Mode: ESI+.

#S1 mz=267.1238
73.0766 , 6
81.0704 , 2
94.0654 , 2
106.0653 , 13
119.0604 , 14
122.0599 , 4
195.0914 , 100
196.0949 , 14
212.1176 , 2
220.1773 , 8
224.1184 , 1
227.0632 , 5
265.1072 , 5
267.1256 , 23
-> Formula candidates: C15H15N4O+, score 0.90. Top candidate: [M+H]+ of C15H14N4O. If C15H15N4O+: fragment formulas: 195.0914 C13H11N2+, 119.0604 C7H7N2+, 106.0653 C7H8N+, 73.0766 C3H9N2+. Elutes at 3892 s.

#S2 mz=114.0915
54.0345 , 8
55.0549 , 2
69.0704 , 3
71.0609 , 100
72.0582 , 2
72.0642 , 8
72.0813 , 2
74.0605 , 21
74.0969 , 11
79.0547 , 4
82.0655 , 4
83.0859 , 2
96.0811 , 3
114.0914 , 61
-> Assigned ions: 82.0655 C5H8N+, 74.0605 C3H8NO+, 54.0345 C3H4N+. Likely formula C6H11NO ([M+H]+, ion C6H12NO+). Much of the strong signal is not assigned to this ion. Elutes at 3892 s.

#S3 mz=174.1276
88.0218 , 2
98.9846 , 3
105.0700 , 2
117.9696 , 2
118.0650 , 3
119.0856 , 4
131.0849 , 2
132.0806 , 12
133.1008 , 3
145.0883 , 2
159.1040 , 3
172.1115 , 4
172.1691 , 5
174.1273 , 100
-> Losses from the precursor: C3H6 to 132.0806, C4H8 to 118.0650. Fragments: 133.1008 C10H13+, 132.0806 C9H10N+, 131.0849 C10H11+, 119.0856 C9H11+, 118.0650 C8H8N+, 105.0700 C8H9+. Likely formula C12H15N ([M+H]+, ion C12H16N+). Elutes at 3893 s.

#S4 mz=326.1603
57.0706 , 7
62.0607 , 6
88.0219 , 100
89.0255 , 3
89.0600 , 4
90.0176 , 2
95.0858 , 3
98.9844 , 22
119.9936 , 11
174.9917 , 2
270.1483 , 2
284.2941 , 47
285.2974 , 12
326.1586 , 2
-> Fragment formulas: 119.9936 C3H6NS2+, 88.0219 C3H6NS+, 62.0607 C2H8NO+, 57.0706 C4H9+. Likely formula C17H27NOS2 ([M+H]+, ion C17H28NOS2+). Elutes at 3893 s.
Ranked candidates for C17H27NOS2 [M+H]+: CN(C)C(=S)Sc1cc(C(C)(C)C)c(O)c(C(C)(C)C)c1, p=0.59; other, p=0.41

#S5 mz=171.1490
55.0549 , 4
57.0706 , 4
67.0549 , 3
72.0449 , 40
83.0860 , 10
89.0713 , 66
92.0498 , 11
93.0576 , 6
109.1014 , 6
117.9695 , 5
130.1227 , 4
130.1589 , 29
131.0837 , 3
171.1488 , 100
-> Fragment formulas: 92.0498 C6H6N+, 89.0713 C3H9N2O+, 72.0449 C3H6NO+. Tentatively 3-Cyclohexyl-1,1-dimethylurea, CN(C)C(=O)NC1CCCCC1 (C9H18N2O, [M+H]+). Elutes at 3893 s.
Ranked candidates for C9H18N2O [M+H]+: 3-Cyclohexyl-1,1-dimethylurea, CN(C)C(=O)NC1CCCCC1, p=0.51; other, p=0.49

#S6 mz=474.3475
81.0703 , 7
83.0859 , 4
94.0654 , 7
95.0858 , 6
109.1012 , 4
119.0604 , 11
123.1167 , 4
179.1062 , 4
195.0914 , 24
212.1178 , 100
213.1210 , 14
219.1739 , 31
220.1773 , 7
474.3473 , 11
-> By mass alone: 119.0604 C7H7N2+, 95.0858 C7H11+, 94.0654 C6H8N+, 81.0703 C6H9+. Elutes at 3894 s.

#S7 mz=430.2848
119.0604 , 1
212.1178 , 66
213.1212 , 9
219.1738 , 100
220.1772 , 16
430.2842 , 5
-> Fragment formulas: 219.1738 C15H23O+, 212.1178 C13H14N3+. Tentative composition C28H36N3O+. Elutes at 3894 s.
Ranked candidates for C28H35N3O [M+H]+: CC(C)(C)c1cc(CNC(=Nc2ccccc2)Nc2ccccc2)cc(C(C)(C)C)c1O (in silico), p=0.13; other, p=0.87

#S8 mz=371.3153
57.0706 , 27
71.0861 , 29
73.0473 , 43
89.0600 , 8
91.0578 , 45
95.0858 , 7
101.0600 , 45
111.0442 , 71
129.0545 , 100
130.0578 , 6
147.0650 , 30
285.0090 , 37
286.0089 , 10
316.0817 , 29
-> Peaks explained: 147.0650 C6H11O4+, 129.0545 C6H9O3+, 111.0442 C6H7O2+, 101.0600 C5H9O2+, 71.0861 C5H11+, 57.0706 C4H9+. Likely Di(2-ethylhexyl) adipate, CCCCC(CC)COC(=O)CCCCC(=O)OCC(CC)CCCC or a close isomer (C22H42O4, [M+H]+). Elutes at 3895 s.
Ranked candidates for C22H42O4 [M+H]+: Di(2-ethylhexyl) adipate, CCCCC(CC)COC(=O)CCCCC(=O)OCC(CC)CCCC, p=0.32; Dioctyl adipate, CCCCCCCCOC(=O)CCCCC(=O)OCCCCCCCC, p=0.13; other, p=0.55

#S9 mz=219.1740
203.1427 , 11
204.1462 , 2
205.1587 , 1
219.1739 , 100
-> Main product ions: 205.1587 C14H21O+, 203.1427 C14H19O+. Likely formula C15H22O ([M+H]+, ion C15H23O+). Elutes at 3897 s.

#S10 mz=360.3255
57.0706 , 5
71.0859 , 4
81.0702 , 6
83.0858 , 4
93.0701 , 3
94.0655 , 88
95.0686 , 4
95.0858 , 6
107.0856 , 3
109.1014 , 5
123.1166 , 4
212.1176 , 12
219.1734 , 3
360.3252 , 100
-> Likely formula C24H41NO ([M+H]+, ion C24H42NO+). Elutes at 3897 s.
Ranked candidates for C24H41NO [M+H]+: N-phenyloctadecanamide, CCCCCCCCCCCCCCCCCC(=O)Nc1ccccc1, p=0.17; other, p=0.83

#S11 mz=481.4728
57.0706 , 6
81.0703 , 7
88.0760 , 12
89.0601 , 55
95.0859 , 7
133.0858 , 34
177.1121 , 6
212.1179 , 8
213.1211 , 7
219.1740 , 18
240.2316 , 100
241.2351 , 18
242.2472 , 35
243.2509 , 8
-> By mass alone: 133.0858 C6H13O3+, 95.0859 C7H11+, 89.0601 C4H9O2+, 88.0760 C4H10NO+, 81.0703 C6H9+. Possible markers: 133.0858 (polyethylene glycol unit), 89.0601 (polyethylene glycol unit). Elutes at 3898 s.

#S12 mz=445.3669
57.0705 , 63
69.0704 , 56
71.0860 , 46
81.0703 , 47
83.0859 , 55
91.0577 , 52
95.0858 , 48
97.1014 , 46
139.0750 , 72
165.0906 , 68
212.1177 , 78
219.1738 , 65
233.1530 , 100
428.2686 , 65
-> Tentative composition C29H49O3+. This spectrum alone may not be enough to confirm it. Elutes at 3899 s.
Ranked candidates for C29H48O3 [M+H]+: Cc1c(C)c2c(c(C)c1O)CC(=O)C(C)(CCCC(C)CCCC(C)CCCC(C)C)O2, p=0.04; Cc1c(C)c2c(c(C=O)c1O)CCC(C)(CCCC(C)CCCC(C)CCCC(C)C)O2, p=0.04; Cc1cc2c(c(C)c1OC=O)CCC(C)(CCCC(C)CCCC(C)CCCC(C)C)O2, p=0.03; other, p=0.89

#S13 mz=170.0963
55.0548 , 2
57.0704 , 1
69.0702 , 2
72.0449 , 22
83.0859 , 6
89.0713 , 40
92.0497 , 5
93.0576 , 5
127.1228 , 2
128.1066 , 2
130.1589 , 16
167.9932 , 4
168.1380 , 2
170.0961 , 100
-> Losses from the precursor: C6H6 to 92.0497. Fragments: 92.0497 C6H6N+, 55.0548 C4H7+. Ion formula C12H12N+; adduct and structure open. Elutes at 3899 s.

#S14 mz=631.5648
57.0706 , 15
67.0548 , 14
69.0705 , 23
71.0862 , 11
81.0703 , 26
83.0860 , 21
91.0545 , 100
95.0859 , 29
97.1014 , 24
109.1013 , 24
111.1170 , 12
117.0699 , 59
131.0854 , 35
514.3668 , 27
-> Formula candidates: C41H75O4+, score 0.64. Top candidate: [M+H]+ of C41H74O4. If C41H75O4+: fragment formulas: 117.0699 C9H9+, 91.0545 C7H7+. Elutes at 3899 s.

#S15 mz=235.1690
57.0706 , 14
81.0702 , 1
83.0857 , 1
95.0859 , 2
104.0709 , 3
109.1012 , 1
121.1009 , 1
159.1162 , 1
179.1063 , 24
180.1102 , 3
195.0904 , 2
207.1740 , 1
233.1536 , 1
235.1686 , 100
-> Losses from the precursor: C4H8 to 179.1063. Main product ions: 179.1063 C11H15O2+, 95.0859 C7H11+, 57.0706 C4H9+. Tentatively 3,5-Ditert-butyl-4-hydroxybenzaldehyde, CC(C)(C)c1cc(C=O)cc(C(C)(C)C)c1O or a related isomer (C15H22O2, [M+H]+). Elutes at 3900 s.
Ranked candidates for C15H22O2 [M+H]+: 3,5-Ditert-butyl-4-hydroxybenzaldehyde, CC(C)(C)c1cc(C=O)cc(C(C)(C)C)c1O, p=0.41; 3,5-Di-tert-butylsalicylaldehyde, CC(C)(C)c1cc(C=O)c(O)c(C(C)(C)C)c1, p=0.06; other, p=0.53

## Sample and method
Sample origin: Nelumbo nucifera
Acquired on: Q Exactive
Study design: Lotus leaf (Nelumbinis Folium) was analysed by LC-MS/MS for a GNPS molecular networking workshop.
Material: leaf
Method: Q Exactive
Dataset: Workshop molecular network
MassIVE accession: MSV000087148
